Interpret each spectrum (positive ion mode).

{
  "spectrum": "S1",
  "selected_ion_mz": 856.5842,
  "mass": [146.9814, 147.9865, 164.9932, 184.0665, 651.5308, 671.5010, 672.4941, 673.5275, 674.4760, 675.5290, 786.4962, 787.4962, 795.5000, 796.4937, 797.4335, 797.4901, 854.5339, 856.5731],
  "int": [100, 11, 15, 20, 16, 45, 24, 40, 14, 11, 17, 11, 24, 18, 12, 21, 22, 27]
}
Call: A weak lead: PC 40:6, C48H84NO8P, [M+Na]+. Another ion of the same compound would help confirm this. Estimated probability 0.64. Retention time: 700 s.
Assigned peaks: 856.5731 precursor; 786.4962 C43H74NNaO8P+ loss of C5H10; 146.9814 C2H5NaO4P+

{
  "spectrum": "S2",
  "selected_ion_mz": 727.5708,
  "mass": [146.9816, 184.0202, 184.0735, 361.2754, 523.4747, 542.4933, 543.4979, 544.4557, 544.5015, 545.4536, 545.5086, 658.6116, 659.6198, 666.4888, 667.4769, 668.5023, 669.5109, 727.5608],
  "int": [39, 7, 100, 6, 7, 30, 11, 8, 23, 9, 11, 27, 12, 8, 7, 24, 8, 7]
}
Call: A weak lead: SM 36:3;O2, C41H79N2O6P, [M+H]+. Estimated probability 0.59. Retention time: 725 s.
Assigned peaks: 668.5023 C38H71NO6P+ loss of C3H9N; 542.4933 C36H64NO2+

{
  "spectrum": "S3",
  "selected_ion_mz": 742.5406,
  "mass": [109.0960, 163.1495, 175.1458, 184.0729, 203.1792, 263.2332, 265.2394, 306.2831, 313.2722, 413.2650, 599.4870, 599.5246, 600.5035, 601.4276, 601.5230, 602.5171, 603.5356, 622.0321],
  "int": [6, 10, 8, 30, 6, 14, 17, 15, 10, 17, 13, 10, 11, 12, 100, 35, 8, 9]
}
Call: Best ion formula, uncertain: C41H77NO8P+. Retention time: 757 s.

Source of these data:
Source given for the study: animalia
MS platform: maXis
Preparation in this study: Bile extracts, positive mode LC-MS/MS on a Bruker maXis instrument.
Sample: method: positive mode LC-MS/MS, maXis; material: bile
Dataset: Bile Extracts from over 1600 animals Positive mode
Keywords: Bile Acids, Animals, Bile Salts
MassIVE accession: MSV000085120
